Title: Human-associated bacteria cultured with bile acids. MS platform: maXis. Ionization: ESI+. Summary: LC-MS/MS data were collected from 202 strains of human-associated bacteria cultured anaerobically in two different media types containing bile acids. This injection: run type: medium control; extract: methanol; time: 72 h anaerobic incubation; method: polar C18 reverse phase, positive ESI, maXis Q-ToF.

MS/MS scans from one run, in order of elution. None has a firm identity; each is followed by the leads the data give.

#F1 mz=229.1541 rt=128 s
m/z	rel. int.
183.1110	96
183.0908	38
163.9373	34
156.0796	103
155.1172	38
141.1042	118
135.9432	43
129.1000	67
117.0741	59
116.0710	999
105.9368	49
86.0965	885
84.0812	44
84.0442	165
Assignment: Ion C11H21N2O3+, likely [M+H]+ of C11H20N2O3; structure open. A better scan would help confirm this.
Peak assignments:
116.0710 = C5H10NO2+
86.0965 = C5H12N+
84.0812 = C5H10N+
84.0442 = C4H6NO+

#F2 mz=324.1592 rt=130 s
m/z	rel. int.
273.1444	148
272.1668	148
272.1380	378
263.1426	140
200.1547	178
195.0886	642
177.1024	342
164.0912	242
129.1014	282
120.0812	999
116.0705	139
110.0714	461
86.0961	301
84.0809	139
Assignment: Best ion formula, uncertain: C20H22NO3+. A better scan would help confirm this.

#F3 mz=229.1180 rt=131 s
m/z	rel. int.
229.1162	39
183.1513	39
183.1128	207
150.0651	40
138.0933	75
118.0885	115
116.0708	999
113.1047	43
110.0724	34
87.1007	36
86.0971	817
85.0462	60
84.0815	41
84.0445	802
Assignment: Ion C10H17N2O4+, likely [M+H]+ of C10H16N2O4; structure open. Class: Carboxylic acids and derivatives.
Peak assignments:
229.1162 = C10H17N2O4+ (precursor)
183.1128 = C9H15N2O2+ loss of CH2O2
116.0708 = C5H10NO2+
86.0971 = C5H12N+
84.0815 = C5H10N+
84.0445 = C4H6NO+

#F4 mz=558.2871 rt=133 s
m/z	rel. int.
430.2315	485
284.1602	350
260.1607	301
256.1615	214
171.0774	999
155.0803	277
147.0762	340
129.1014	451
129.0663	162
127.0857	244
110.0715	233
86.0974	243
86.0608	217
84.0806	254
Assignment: Ion C23H40N7O9+, likely [M+H]+ of C23H39N7O9; structure open. A better scan would help confirm this.
Peak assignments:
256.1615 = C7H22N5O5+
171.0774 = C7H11N2O3+
155.0803 = C5H9N5O+•
147.0762 = C5H11N2O3+
129.1014 = C6H13N2O+
129.0663 = C5H9N2O2+
127.0857 = C6H11N2O+
110.0715 = C5H8N3+
86.0974 = C5H12N+
86.0608 = C4H8NO+
84.0806 = C5H10N+

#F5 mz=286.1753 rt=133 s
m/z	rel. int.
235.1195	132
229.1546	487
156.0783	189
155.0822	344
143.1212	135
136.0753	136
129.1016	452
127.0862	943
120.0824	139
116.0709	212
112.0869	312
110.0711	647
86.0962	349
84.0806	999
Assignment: Ion C13H24N3O4+, likely [M+H]+ of C13H23N3O4; structure open. A better scan would help confirm this.
Peak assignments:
235.1195 = C13H17NO3+•
229.1546 = C11H21N2O3+ loss of C2H3NO
155.0822 = C7H11N2O2+
136.0753 = C8H10NO+
129.1016 = C6H13N2O+
127.0862 = C6H11N2O+
116.0709 = C5H10NO2+
112.0869 = C5H10N3+
110.0711 = C5H8N3+
86.0962 = C5H12N+
84.0806 = C5H10N+
Possible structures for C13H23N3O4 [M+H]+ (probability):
Gly-Pro-Ile, CCC(C)C(NC(=O)C1CCCN1C(=O)CN)C(=O)O 0.11
Gly-Pro-Leu, CC(C)CC(NC(=O)C1CCCN1C(=O)CN)C(=O)O 0.06
something else 0.83

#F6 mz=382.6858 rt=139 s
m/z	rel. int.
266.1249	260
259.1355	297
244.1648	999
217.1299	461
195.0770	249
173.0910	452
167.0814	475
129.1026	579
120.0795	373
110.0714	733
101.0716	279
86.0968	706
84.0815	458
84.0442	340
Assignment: Fragments with one fitting formula: 129.1026 C6H13N2O+, 101.0716 C4H9N2O+, 86.0968 C5H12N+, 84.0815 C5H10N+, 84.0442 C4H6NO+. Commonly read as 86.0968 (leucine or isoleucine immonium), 84.0815 (lysine or pipecolate immonium), 84.0442 (glutamate or glutamine fragment), though other structures fit. No confident formula. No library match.

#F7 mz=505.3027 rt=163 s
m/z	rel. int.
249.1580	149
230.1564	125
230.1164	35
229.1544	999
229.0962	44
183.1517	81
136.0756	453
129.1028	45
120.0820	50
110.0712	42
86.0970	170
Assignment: [M+H]+ of C26H40N4O6; a weak lead is CCC(C)C(NC(=O)C1CCCN1C(=O)C(NC(=O)C(N)Cc1ccc(O)cc1)C(C)CC)C(=O)O or something close to it.
Peak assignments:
229.1544 = C11H21N2O3+
229.0962 = C13H13N2O2+
136.0756 = C8H10NO+
129.1028 = C6H13N2O+
110.0712 = C5H8N3+
86.0970 = C5H12N+
Possible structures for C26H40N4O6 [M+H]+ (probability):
CCC(C)C(NC(=O)C1CCCN1C(=O)C(NC(=O)C(N)Cc1ccc(O)cc1)C(C)CC)C(=O)O 0.38
CCC(C)C(NC(=O)C1CCCN1C(=O)C(CC(C)C)NC(=O)C(N)Cc1ccc(O)cc1)C(=O)O (in silico) 0.03
CCC(C)C(NC(=O)C(N)Cc1ccc(O)cc1)C(=O)N1CCCC1C(=O)NC(CC(C)C)C(=O)O (in silico) 0.03
something else 0.56

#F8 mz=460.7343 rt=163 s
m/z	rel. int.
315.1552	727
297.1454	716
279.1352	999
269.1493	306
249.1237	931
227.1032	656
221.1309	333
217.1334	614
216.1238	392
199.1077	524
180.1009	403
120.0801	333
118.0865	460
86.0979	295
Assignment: Fragments with one fitting formula: 120.0801 C8H10N+, 118.0865 C5H12NO2+. Commonly read as 120.0801 (phenylalanine immonium), though other structures fit. No confident formula. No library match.

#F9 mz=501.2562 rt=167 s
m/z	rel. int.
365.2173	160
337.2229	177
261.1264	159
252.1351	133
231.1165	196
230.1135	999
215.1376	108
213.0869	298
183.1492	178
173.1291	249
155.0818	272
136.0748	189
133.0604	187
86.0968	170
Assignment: Fragments with one fitting formula: 86.0968 C5H12N+. Commonly read as 86.0968 (leucine or isoleucine immonium), though other structures fit. Candidate ion formulas, none certain: C22H37N4O9+ (score 0.10, explains 93%). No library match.

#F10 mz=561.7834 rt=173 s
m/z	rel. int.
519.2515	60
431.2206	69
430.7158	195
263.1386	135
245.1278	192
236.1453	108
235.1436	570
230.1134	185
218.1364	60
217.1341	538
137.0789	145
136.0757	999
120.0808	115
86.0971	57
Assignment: Fragments with one fitting formula: 120.0808 C8H10N+, 86.0971 C5H12N+. No confident formula. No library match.

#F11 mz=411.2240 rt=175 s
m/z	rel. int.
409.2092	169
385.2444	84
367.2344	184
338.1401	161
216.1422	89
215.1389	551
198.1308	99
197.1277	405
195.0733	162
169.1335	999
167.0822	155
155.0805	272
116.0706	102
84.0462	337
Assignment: Best ion formula, uncertain: C19H31N4O6+. A better scan would help confirm this.
Peak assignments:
367.2344 = C18H31N4O4+ loss of CO2
215.1389 = C10H19N2O3+
197.1277 = C10H17N2O2+
195.0733 = C4H11N4O5+
169.1335 = C9H17N2O+
167.0822 = C8H11N2O2+
155.0805 = C7H11N2O2+
116.0706 = C5H10NO2+

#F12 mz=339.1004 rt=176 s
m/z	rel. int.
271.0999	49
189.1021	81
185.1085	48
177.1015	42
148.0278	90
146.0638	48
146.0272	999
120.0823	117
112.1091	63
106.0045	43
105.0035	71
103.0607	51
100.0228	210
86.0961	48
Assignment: Ion C15H19N2O5S+, likely [M+H]+ of C15H18N2O5S; structure open. A better scan would help confirm this.
Peak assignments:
271.0999 = C13H19O4S+ loss of C2N2O
189.1021 = C11H13N2O+
177.1015 = C10H13N2O+
146.0638 = C6H12NOS+
146.0272 = C5H8NO2S+
86.0961 = C5H12N+

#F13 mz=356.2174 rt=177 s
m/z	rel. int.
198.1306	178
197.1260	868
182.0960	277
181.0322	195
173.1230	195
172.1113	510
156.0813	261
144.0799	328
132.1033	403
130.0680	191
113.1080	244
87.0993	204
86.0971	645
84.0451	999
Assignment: Best ion formula, uncertain: C17H30N3O5+.
Peak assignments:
182.0960 = C13H12N+
172.1113 = C12H14N+
156.0813 = C11H10N+
144.0799 = C10H10N+
113.1080 = C6H13N2+
86.0971 = C5H12N+
84.0451 = C4H6NO+

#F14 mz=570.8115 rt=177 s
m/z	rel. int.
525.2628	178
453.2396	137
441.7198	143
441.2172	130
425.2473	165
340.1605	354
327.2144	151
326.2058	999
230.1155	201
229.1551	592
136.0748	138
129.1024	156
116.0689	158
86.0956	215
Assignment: Fragments with one fitting formula: 129.1024 C6H13N2O+, 86.0956 C5H12N+. Commonly read as 86.0956 (leucine or isoleucine immonium), though other structures fit. No confident formula. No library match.

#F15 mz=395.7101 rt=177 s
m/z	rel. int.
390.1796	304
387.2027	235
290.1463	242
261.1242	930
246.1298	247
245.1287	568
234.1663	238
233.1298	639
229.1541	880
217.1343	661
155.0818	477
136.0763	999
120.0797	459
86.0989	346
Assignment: Fragments with one fitting formula: 136.0763 C8H10NO+. Commonly read as 136.0763 (tyrosine immonium), though other structures fit. No confident formula. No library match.

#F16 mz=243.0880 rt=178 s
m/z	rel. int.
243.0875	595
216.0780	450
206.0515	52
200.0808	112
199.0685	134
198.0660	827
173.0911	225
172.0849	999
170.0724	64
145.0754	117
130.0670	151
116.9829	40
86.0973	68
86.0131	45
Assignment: The ion is C12H11N4O2+. A better scan would help confirm this.

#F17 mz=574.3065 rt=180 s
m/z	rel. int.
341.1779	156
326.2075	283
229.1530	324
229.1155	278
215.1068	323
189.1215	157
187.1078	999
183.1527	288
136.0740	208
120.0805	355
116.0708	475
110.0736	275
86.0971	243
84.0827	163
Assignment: Fragments with one fitting formula: 120.0805 C8H10N+, 116.0708 C5H10NO2+, 86.0971 C5H12N+. Commonly read as 120.0805 (phenylalanine immonium), 86.0971 (leucine or isoleucine immonium), though other structures fit. No confident formula. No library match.

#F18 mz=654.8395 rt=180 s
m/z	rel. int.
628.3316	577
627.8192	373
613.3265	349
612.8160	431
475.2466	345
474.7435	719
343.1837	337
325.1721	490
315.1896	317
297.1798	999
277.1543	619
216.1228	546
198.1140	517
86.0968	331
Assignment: Fragments with one fitting formula: 86.0968 C5H12N+. Commonly read as 86.0968 (leucine or isoleucine immonium), though other structures fit. No confident formula. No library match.

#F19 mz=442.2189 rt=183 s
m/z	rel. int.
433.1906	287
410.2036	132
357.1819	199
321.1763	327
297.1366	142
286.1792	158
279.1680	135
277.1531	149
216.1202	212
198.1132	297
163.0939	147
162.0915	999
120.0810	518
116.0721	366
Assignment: Fragments with one fitting formula: 120.0810 C8H10N+. Commonly read as 120.0810 (phenylalanine immonium), though other structures fit. No confident formula. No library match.

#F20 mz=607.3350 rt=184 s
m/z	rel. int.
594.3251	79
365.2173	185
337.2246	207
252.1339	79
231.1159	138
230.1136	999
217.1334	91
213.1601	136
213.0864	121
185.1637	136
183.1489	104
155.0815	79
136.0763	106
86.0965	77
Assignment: Fragments with one fitting formula: 136.0763 C8H10NO+, 86.0965 C5H12N+. No confident formula. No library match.

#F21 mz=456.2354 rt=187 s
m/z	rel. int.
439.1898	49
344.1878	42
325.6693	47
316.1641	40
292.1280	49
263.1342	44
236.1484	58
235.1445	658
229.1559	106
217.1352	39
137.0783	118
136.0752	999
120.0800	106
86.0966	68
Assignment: Fragments with one fitting formula: 120.0800 C8H10N+, 86.0966 C5H12N+. No confident formula. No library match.

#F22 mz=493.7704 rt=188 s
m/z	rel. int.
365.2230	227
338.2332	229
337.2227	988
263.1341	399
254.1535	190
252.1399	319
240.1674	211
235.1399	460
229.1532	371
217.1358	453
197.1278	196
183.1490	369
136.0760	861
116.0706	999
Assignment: Fragments with one fitting formula: 136.0760 C8H10NO+, 116.0706 C5H10NO2+. Commonly read as 136.0760 (tyrosine immonium), though other structures fit. No confident formula. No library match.

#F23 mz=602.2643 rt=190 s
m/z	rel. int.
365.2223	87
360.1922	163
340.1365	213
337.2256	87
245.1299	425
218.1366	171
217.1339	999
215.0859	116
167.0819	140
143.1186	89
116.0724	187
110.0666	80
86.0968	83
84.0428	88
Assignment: Ion C29H40N5O7S+, likely [M+H]+ of C29H39N5O7S; structure open. A better scan would help confirm this.
Peak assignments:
340.1365 = C20H22NO2S+
217.1339 = C13H17N2O+
167.0819 = C8H11N2O2+
143.1186 = C7H15N2O+
86.0968 = C5H12N+
Possible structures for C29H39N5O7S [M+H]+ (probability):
CSCCC(NC(=O)C1CCC(=O)N1)C(=O)N1CCCC1C(=O)NC(Cc1ccccc1)C(=O)N1CCCC1C(=O)O (in silico) 0.20
something else 0.80

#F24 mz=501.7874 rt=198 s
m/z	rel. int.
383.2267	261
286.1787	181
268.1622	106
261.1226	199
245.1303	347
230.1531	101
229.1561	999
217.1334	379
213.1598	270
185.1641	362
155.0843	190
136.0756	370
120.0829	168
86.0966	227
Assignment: Fragments with one fitting formula: 86.0966 C5H12N+. Commonly read as 86.0966 (leucine or isoleucine immonium), though other structures fit. No confident formula. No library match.

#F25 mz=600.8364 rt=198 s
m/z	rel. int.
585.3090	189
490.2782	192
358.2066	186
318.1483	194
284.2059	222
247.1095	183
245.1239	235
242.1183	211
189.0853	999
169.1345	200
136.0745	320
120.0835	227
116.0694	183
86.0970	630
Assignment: Fragments with one fitting formula: 169.1345 C9H17N2O+, 86.0970 C5H12N+. Commonly read as 86.0970 (leucine or isoleucine immonium), though other structures fit. No confident formula. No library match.

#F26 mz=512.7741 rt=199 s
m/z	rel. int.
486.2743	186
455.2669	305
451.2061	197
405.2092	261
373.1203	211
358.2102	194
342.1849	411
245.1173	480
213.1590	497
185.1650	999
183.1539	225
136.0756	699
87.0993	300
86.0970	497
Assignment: Fragments with one fitting formula: 86.0970 C5H12N+. Commonly read as 86.0970 (leucine or isoleucine immonium), though other structures fit. No confident formula. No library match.

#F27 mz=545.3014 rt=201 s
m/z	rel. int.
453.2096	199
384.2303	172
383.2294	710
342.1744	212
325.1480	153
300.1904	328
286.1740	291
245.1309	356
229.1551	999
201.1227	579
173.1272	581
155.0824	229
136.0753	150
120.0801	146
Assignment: Fragments with one fitting formula: 120.0801 C8H10N+. No confident formula. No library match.

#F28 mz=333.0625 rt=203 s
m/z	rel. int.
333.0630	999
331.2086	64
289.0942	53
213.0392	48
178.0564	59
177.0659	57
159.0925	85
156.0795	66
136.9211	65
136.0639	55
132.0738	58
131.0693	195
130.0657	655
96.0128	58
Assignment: [M+Na]+ of C12H14N4O4S; probably Sulfadimethoxine, COc1cc(NS(=O)(=O)c2ccc(N)cc2)nc(OC)n1 or a near isomer. Another ion of the same compound would help confirm this.
Peak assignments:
333.0630 = C12H14N4NaO4S+ (precursor)
213.0392 = C8H6N4NaO2+
177.0659 = C9H9N2O2+
159.0925 = C10H11N2+
130.0657 = C9H8N+

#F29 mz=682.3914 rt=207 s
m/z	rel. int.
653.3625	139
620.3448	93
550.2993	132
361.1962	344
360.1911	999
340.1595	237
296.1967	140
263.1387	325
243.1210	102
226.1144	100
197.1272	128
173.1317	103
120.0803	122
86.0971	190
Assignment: Fragments with one fitting formula: 173.1317 C13H17+, 120.0803 C8H10N+, 86.0971 C5H12N+. Commonly read as 86.0971 (leucine or isoleucine immonium), though other structures fit. No confident formula. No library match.
